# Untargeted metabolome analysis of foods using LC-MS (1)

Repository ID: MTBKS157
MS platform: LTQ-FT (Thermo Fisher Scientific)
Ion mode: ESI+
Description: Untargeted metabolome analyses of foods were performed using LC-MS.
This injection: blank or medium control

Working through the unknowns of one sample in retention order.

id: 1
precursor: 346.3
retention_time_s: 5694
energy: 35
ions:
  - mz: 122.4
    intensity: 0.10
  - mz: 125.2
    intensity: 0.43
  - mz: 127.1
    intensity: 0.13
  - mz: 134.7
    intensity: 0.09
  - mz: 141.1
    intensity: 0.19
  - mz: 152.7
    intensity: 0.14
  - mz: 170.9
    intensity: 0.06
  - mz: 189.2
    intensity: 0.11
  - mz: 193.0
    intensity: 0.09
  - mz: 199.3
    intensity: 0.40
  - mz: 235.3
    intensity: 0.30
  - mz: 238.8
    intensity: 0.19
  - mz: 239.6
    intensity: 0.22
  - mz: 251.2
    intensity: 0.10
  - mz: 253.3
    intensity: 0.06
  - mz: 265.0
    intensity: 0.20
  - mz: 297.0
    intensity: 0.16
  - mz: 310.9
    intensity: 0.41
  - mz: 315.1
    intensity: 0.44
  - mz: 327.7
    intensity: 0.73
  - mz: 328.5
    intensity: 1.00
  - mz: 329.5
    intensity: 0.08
Best ion formula, uncertain: C18H36NO5+. This spectrum alone may not be enough to confirm it.

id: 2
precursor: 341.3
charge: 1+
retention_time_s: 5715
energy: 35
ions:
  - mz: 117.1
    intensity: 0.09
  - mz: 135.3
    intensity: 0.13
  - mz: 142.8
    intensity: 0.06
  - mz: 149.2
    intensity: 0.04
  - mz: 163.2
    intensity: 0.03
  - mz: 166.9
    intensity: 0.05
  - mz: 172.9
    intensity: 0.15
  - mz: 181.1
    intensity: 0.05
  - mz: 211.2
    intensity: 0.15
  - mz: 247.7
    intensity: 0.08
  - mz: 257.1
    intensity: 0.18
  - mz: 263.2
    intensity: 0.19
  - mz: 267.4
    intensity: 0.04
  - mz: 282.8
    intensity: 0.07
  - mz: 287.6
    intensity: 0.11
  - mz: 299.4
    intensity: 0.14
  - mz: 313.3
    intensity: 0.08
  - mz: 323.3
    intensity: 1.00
Best ion formula, uncertain: C23H33O2+. This spectrum alone may not be enough to confirm it.

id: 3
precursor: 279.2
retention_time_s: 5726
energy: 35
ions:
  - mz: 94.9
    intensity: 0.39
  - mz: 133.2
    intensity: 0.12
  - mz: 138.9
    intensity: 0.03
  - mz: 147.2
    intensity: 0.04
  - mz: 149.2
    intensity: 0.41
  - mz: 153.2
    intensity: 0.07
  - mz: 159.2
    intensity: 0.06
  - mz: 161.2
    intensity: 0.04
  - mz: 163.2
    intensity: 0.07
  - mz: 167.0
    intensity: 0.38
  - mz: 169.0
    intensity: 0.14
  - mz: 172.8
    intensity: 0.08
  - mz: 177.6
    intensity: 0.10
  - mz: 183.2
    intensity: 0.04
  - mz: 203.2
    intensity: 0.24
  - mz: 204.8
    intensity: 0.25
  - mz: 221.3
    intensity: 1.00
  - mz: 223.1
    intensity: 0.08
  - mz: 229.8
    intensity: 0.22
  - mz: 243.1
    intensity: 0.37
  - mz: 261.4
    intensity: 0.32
Best ion formula, uncertain: C18H31O2+. This ion alone may not settle the call.

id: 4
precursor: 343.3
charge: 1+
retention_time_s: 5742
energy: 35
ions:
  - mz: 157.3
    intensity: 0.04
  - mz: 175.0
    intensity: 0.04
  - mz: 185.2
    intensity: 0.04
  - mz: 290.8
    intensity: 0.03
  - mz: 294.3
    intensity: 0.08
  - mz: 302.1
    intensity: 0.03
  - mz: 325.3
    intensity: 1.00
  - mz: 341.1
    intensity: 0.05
Best ion formula, uncertain: C20H39O2S+. This spectrum alone may not be enough to confirm it.

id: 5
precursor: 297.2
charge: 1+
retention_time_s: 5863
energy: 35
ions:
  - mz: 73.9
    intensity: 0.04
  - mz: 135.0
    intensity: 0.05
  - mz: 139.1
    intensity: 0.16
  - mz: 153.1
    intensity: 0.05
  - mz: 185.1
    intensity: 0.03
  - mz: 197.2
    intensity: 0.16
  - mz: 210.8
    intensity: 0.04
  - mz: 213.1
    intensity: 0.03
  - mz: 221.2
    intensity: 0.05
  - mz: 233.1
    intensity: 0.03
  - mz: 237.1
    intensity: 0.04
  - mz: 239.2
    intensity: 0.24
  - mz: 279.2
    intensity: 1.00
Best ion formula, uncertain: C18H33O3+. This spectrum alone may not be enough to confirm it.

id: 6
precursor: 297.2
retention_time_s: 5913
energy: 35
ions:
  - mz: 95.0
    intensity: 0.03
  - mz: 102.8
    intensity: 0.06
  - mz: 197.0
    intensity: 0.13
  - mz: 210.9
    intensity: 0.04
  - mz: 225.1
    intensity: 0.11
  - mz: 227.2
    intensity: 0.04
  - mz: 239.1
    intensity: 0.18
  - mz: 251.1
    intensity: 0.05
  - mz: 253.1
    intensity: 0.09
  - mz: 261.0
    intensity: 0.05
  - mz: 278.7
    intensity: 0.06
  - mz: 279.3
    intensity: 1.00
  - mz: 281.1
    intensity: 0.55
Best ion formula, uncertain: C18H33O3+. This spectrum alone may not be enough to confirm it.

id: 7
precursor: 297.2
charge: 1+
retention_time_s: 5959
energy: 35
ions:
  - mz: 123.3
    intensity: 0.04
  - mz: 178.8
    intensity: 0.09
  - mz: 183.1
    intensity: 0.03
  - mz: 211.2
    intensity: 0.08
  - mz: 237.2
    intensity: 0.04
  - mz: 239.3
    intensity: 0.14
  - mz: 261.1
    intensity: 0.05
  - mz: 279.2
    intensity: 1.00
Best ion formula, uncertain: C18H33O3+. This spectrum alone may not be enough to confirm it.

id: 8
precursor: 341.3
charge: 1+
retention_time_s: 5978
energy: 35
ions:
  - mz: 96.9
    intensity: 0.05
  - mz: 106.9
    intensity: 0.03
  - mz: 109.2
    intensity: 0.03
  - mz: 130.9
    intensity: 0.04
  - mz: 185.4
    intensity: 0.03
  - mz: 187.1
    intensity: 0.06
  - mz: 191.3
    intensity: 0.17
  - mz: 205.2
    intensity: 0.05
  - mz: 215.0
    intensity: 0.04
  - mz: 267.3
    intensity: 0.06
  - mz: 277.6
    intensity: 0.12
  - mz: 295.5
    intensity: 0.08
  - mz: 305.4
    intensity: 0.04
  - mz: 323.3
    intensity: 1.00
Best ion formula, uncertain: C23H33O2+. This spectrum alone may not be enough to confirm it.

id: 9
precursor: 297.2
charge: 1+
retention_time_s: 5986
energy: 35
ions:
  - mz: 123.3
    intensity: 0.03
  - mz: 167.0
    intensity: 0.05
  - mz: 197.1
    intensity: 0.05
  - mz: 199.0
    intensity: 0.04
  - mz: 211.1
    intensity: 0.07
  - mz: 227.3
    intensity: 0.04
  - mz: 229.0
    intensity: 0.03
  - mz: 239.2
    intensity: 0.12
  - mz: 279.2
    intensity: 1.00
Ion formula C18H33O3+; adduct and structure open. This scan alone may not settle the call.

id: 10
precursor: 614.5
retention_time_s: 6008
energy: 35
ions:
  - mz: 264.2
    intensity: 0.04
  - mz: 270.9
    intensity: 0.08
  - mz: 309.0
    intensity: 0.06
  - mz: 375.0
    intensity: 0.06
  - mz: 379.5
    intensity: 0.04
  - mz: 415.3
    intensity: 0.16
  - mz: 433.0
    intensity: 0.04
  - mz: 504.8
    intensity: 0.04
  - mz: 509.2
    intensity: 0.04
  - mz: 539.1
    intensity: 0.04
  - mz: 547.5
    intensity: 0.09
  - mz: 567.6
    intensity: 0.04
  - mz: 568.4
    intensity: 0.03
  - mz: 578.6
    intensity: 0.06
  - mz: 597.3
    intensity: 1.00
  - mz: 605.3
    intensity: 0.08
Best ion formula, uncertain: C31H68NO10+. This spectrum alone may not be enough to confirm it. The spectrum may be mixed.

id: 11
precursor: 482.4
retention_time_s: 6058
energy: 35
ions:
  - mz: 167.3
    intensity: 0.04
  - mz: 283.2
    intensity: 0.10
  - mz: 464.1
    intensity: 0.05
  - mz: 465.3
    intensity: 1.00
Best ion formula, uncertain: C25H56NO7+. This spectrum alone may not be enough to confirm it. The spectrum may be mixed.

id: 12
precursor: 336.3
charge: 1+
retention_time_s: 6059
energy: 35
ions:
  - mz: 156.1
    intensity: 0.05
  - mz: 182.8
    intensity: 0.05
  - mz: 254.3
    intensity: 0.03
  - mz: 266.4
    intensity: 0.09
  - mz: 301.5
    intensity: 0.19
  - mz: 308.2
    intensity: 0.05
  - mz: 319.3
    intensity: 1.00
Best ion formula, uncertain: C22H42NO+. This spectrum alone may not be enough to confirm it.

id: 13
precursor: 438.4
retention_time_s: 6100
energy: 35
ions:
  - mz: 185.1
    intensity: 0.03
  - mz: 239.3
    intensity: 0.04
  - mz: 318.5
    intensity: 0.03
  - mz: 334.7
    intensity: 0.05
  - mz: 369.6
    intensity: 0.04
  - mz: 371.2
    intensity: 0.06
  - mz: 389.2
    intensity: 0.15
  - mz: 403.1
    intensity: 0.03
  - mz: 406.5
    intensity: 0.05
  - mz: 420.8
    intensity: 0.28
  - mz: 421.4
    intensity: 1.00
Best ion formula, uncertain: C23H52NO6+. This spectrum alone may not be enough to confirm it.

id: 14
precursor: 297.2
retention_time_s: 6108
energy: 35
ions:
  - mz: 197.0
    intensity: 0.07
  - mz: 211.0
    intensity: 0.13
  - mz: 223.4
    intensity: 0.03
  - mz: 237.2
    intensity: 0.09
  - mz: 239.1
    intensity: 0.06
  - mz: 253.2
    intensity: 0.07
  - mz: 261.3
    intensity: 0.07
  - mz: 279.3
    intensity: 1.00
Best ion formula, uncertain: C18H33O3+. This spectrum alone may not be enough to confirm it.

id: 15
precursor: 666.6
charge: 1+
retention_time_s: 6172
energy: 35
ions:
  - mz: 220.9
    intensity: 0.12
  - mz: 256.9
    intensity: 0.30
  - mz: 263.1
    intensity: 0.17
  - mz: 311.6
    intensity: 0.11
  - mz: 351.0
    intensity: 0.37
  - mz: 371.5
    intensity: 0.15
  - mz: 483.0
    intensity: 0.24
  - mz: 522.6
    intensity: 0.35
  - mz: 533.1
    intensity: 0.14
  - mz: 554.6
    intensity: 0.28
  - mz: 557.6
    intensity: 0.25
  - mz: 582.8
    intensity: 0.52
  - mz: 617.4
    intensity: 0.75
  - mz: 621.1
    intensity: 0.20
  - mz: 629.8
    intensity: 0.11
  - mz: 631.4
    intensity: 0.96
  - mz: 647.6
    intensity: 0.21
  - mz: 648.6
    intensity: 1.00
Best ion formula, uncertain: C41H80NO5+. This spectrum alone may not be enough to confirm it.

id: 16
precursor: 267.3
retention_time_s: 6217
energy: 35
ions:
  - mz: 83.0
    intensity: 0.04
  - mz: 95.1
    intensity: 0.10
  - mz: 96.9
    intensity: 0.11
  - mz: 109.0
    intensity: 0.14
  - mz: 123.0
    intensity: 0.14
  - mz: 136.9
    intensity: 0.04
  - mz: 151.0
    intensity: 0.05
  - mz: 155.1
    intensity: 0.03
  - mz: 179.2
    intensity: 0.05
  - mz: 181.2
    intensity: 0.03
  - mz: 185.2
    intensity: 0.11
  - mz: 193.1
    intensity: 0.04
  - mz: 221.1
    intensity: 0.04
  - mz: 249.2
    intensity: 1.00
Best ion formula, uncertain: C18H35O+. This spectrum alone may not be enough to confirm it.

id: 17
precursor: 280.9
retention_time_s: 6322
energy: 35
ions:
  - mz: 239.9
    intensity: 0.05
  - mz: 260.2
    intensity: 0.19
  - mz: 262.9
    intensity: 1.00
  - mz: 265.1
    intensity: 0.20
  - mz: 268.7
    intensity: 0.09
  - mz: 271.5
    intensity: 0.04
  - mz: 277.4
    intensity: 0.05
Reads as inorganic or metal-containing ion. This scan alone may not settle the call.

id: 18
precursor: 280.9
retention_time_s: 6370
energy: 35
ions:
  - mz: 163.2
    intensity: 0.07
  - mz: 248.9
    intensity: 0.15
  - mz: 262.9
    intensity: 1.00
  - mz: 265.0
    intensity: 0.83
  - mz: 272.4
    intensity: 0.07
Reads as inorganic or metal-containing ion. This scan alone may not settle the call.
